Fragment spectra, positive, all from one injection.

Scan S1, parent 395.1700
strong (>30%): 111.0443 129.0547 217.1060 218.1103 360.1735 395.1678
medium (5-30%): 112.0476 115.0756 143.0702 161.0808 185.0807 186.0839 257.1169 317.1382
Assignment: Low-mass fragments fit 143.0702 C7H11O3+, 129.0547 C6H9O3+, 115.0756 C6H11O2+, 111.0443 C6H7O2+. No confident formula. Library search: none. RT 481 s.

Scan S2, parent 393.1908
strong (>30%): 315.1587 343.1539 [C20H23O5+] 375.1800 [C21H27O6+] 393.1908 [precursor]
medium (5-30%): 227.1066 [C15H15O2+] 255.1376 [C17H19O2+] 269.1533 [C18H21O2+] 283.1324 297.1480 301.1432 [C18H21O4+] 315.1222 333.1326 361.1268 361.1651 [C20H25O6+]
Assignment: Ion C21H29O7+, likely [M+H]+ of C21H28O7; structure open. RT 481 s.

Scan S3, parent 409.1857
strong (>30%): 331.1536 409.1851 [precursor]
medium (5-30%): 229.1223 [C15H17O2+] 243.1379 [C16H19O2+] 253.1228 257.1170 [C16H17O3+] 271.1324 285.1483 [C18H21O3+] 299.1274 313.1431 317.1384 [C18H21O5+] 359.1483 377.1600 [C20H25O7+] 391.1724
Assignment: Ion C21H29O8+, likely [M+H]+ of C21H28O8; structure open. RT 486 s.

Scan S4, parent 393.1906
strong (>30%): 255.1377 [C17H19O2+] 301.1432 [C18H21O4+] 315.1586 361.1644 [C20H25O6+] 375.1797 393.1910 [precursor]
medium (5-30%): 241.1224 [C16H17O2+] 283.1324 287.1277 [C17H19O4+] 297.1481 315.1221 333.1696 [C19H25O5+] 343.1541 [C20H23O5+] 361.1272
Assignment: Ion C21H29O7+, likely [M+H]+ of C21H28O7; structure open. RT 489 s.

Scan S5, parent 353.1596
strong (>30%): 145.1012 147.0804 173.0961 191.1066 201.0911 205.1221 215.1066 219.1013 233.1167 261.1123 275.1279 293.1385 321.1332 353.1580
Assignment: Precursor loses CH4O to 321.1332, C2H4O2 to 293.1385, C6H10O5 to 191.1066, C6H12O6 to 173.0961. Low-mass fragments fit 173.0961 C12H13O+, 147.0804 C10H11O+, 145.1012 C11H13+. No confident formula. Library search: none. RT 490 s.

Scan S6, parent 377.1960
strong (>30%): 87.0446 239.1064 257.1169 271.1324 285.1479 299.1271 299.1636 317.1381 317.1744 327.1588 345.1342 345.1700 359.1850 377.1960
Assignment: Ion C21H29O6+, likely [M+H]+ of C21H28O6; structure open. RT 490 s.

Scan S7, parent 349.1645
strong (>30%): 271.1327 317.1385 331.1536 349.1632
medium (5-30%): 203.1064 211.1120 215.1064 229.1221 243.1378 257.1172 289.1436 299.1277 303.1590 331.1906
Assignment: Precursor loses H2O to 331.1536, CH4O to 317.1385, CH2O2 to 303.1590, C2H4O2 to 289.1436. No confident formula. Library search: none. RT 493 s.

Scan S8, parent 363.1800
strong (>30%): 243.1378 [C16H19O2+] 285.1480 303.1591 [C18H23O4+] 317.1743 331.1541 [C19H23O5+] 345.1695 [C20H25O5+] 363.1796 [precursor]
medium (5-30%): 225.1273 [C16H17O+] 229.1219 [C15H17O2+] 257.1531 271.1324 299.1638 303.1226 [C17H19O5+] 313.1431
Assignment: Ion C20H27O6+, likely [M+H]+ of C20H26O6; structure open. RT 493 s.

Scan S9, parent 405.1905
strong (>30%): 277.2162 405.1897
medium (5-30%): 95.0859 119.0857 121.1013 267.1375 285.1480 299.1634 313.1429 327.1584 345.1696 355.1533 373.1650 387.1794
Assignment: Ion C22H29O7+, likely [M+H]+ of C22H28O7; structure open. RT 493 s.

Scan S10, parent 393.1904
strong (>30%): 255.1379 [C17H19O2+] 269.1534 [C18H21O2+] 297.1485 [C19H21O3+] 301.1436 [C18H21O4+] 315.1590 [C19H23O4+] 333.1700 [C19H25O5+] 343.1541 [C20H23O5+] 361.1645 [C20H25O6+] 375.1798 393.1910 [precursor]
medium (5-30%): 241.1223 [C16H17O2+] 269.1171 273.1483 [C17H21O3+] 283.1325
Assignment: Ion C21H29O7+, likely [M+H]+ of C21H28O7; structure open. RT 498 s.

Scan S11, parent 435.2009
strong (>30%): 119.0857 [C9H11+] 255.1380 [C17H19O2+] 283.1329 [C18H19O3+] 297.1484 [C19H21O3+] 315.1588 [C19H23O4+] 325.1435 [C20H21O4+] 339.1592 [C21H23O4+] 343.1541 [C20H23O5+] 357.1700 [C21H25O5+] 375.1808 [C21H27O6+] 385.1647 [C22H25O6+] 403.1360 403.1817 417.1898
Assignment: Ion C23H31O8+, likely [M+H]+ of C23H30O8; structure open. Class: Prenol lipids. RT 498 s.

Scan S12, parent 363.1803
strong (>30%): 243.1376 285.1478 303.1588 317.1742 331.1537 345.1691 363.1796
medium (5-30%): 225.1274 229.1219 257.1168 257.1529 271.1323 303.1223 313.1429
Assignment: Ion C20H27O6+, likely [M+H]+ of C20H26O6; structure open. RT 499 s.

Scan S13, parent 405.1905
strong (>30%): 405.1898 [precursor]
medium (5-30%): 253.1226 [C17H17O2+] 267.1377 [C18H19O2+] 281.1533 [C19H21O2+] 285.1481 295.1323 299.1639 [C19H23O3+] 313.1432 327.1587 345.1702 [C20H25O5+] 355.1534 359.1850 373.1649 [C21H25O6+] 387.1792
Assignment: Ion C22H29O7+, likely [M+H]+ of C22H28O7; structure open. RT 500 s.

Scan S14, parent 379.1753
strong (>30%): 301.1432 [C18H21O4+] 379.1738 [precursor]
medium (5-30%): 227.1068 [C15H15O2+] 241.1223 [C16H17O2+] 255.1376 [C17H19O2+] 269.1169 273.1482 [C17H21O3+] 283.1324 287.1275 [C17H19O4+] 319.1538 [C18H23O5+] 329.1376 333.1695 [C19H25O5+] 347.1487 [C19H23O6+] 361.1636
Assignment: Ion C20H27O7+, likely [M+H]+ of C20H26O7; structure open. RT 500 s.

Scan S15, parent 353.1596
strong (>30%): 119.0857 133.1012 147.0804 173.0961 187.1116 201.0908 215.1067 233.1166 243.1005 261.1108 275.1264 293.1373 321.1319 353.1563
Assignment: Precursor loses C6H12O6 to 173.0961. Low-mass fragments fit 173.0961 C12H13O+, 147.0804 C10H11O+, 133.1012 C10H13+, 119.0857 C9H11+. No confident formula. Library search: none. RT 501 s.

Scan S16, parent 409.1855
strong (>30%): 299.1275 [C18H19O4+] 331.1537 377.1593 [C20H25O7+] 409.1844 [precursor]
medium (5-30%): 215.1066 [C14H15O2+] 229.1221 [C15H17O2+] 243.1376 [C16H19O2+] 257.1170 [C16H17O3+] 271.1326 [C17H19O3+] 285.1482 313.1429 317.1382 [C18H21O5+] 359.1482 391.1721
Assignment: Ion C21H29O8+, likely [M+H]+ of C21H28O8; structure open. RT 504 s.

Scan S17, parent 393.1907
strong (>30%): 255.1378 [C17H19O2+] 301.1432 [C18H21O4+] 315.1586 343.1538 [C20H23O5+] 361.1644 [C20H25O6+] 375.1790 393.1901 [precursor]
medium (5-30%): 227.1067 [C15H15O2+] 241.1221 [C16H17O2+] 273.1481 283.1324 297.1481 333.1697 [C19H25O5+] 361.1281
Assignment: Ion C21H29O7+, likely [M+H]+ of C21H28O7; structure open. RT 504 s.

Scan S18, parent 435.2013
strong (>30%): 435.2027 [precursor]
medium (5-30%): 109.0652 [C7H9O+] 115.0755 [C6H11O2+] 255.1380 [C17H19O2+] 283.1328 [C18H19O3+] 297.1484 [C19H21O3+] 311.1643 [C20H23O3+] 325.1436 [C20H21O4+] 339.1590 [C21H23O4+] 343.1537 [C20H23O5+] 357.1698 [C21H25O5+] 385.1635 403.1769 [C22H27O7+] 417.1893
Assignment: Ion C23H31O8+, likely [M+H]+ of C23H30O8; structure open. RT 506 s.

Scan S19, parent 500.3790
strong (>30%): 117.0913 [C6H13O2+] 175.1329 [C9H19O3+]
medium (5-30%): 99.0809 [C6H11O+] 115.0756 [C6H11O2+] 117.0550 [C5H9O3+] 131.0704 [C6H11O3+] 233.1747 [C12H25O4+] 291.2164 483.3522
weak (<5%): 101.0966 [C6H13O+] 433.1888
Assignment: [M+NH4]+ of C24H50O9, probably PPG (8), CC(O)COC(C)COC(C)COC(C)COC(C)COC(C)COC(C)COC(C)CO. Class: Organooxygen compounds. RT 517 s.
Possible structures for C24H50O9 [M+NH4]+ (probability): PPG (8), CC(O)COC(C)COC(C)COC(C)COC(C)COC(C)COC(C)COC(C)CO 74%; OCCCOCCCOCCCOCCCOCCCOCCCOCCCOCCCO 5%; CC(O)COC(C)COC(C)COC(C)COCC(C)OCC(C)OCC(C)OCC(C)O 4%; other 17%

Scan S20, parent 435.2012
strong (>30%): 435.1999 [precursor]
medium (5-30%): 107.0858 [C8H11+] 231.1510 250.1075 283.1320 297.1479 311.1631 325.1431 339.1585 343.1533 357.1691 385.1635 403.1772 [C22H27O7+] 417.1866
Assignment: Ion C23H31O8+, likely [M+H]+ of C23H30O8; structure open. Class: Prenol lipids. RT 520 s.

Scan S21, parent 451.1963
strong (>30%): 451.1968 [precursor]
medium (5-30%): 109.0652 [C7H9O+] 135.0804 [C9H11O+] 253.1232 [C17H17O2+] 271.1326 [C17H19O3+] 295.1324 299.1273 313.1431 341.1378 355.1532 363.2154 373.1629 401.1537 419.1674
Assignment: Ion formula C23H31O9+; adduct and structure open. RT 521 s.

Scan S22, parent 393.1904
strong (>30%): 255.1378 [C17H19O2+] 301.1432 [C18H21O4+] 315.1588 343.1539 [C20H23O5+] 361.1649 [C20H25O6+] 375.1797 393.1901 [precursor]
medium (5-30%): 227.1069 [C15H15O2+] 241.1224 [C16H17O2+] 273.1481 283.1324 297.1482 333.1694 [C19H25O5+] 347.1850
Assignment: Ion C21H29O7+, likely [M+H]+ of C21H28O7; structure open. RT 525 s.

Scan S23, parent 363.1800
strong (>30%): 285.1481 331.1538 [C19H23O5+] 345.1691 363.1790 [precursor]
medium (5-30%): 215.1068 [C14H15O2+] 229.1222 [C15H17O2+] 243.1377 [C16H19O2+] 257.1532 271.1324 299.1638 303.1224 [C17H19O5+] 303.1588 [C18H23O4+] 313.1427 317.1743
Assignment: Ion C20H27O6+, likely [M+H]+ of C20H26O6; structure open. RT 525 s.

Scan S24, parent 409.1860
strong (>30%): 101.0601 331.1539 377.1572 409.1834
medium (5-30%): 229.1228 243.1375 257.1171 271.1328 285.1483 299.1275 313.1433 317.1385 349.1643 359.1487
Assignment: Precursor loses C6H12O6 to 229.1228. Low-mass fragments fit 101.0601 C5H9O2+. No confident formula. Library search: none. RT 526 s.

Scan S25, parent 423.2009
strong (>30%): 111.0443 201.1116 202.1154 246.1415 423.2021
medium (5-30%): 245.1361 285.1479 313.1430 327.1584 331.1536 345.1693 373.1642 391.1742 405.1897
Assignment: Tentative composition C22H31O8+. RT 527 s.

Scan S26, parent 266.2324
strong (>30%): 115.1120 [C7H15O+] 117.0912 [C6H13O2+] 173.1536 [C10H21O2+] 249.2059 [C13H29O4+]
weak (<5%): 97.1016 [C7H13+]
Assignment: [M+NH4]+ of C13H28O4, probably Tri(propylene glycol) butyl ether, CCCCOCC(C)OCC(C)OCC(C)O. Class: Organooxygen compounds. RT 528 s.
Possible structures for C13H28O4 [M+NH4]+ (probability): Tri(propylene glycol) butyl ether, CCCCOCC(C)OCC(C)OCC(C)O 71%; 3-[3-(3-butoxypropoxy)propoxy]propan-1-ol, CCCCOCCCOCCCOCCCO 8%; other 21%

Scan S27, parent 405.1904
strong (>30%): 201.1120 [C10H17O4+] 405.1894 [precursor]
medium (5-30%): 111.0444 [C6H7O2+] 119.0856 [C9H11+] 267.1378 [C18H19O2+] 281.1534 [C19H21O2+] 285.1483 [C18H21O3+] 299.1638 313.1431 327.1586 345.1693 355.1534 373.1641 387.1748
Assignment: Tentative composition C22H29O7+. RT 534 s.

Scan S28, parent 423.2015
strong (>30%): 111.0444 [C6H7O2+] 201.1119 [C10H17O4+] 202.1154 246.1418 [C19H18+•] 285.1481 313.1431 327.1588 331.1537 345.1694 [C20H25O5+] 373.1646 [C21H25O6+] 391.1743 391.2212 405.1903 423.2030 [precursor]
Assignment: Tentative composition C22H31O8+. RT 535 s.

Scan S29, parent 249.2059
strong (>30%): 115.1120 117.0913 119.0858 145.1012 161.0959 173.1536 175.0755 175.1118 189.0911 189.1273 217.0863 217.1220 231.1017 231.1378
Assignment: Ion formula C13H29O4+; adduct and structure open. This scan alone may not settle the call. RT 536 s.

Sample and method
Organism listed for the study: Microbiota
Acquired on: Q Exactive
Run details: method: Q Exactive; material: coral reef dissolved organic matter
Project: 190325 TX CU18 MCSMAC MeOH H20 FA
MassIVE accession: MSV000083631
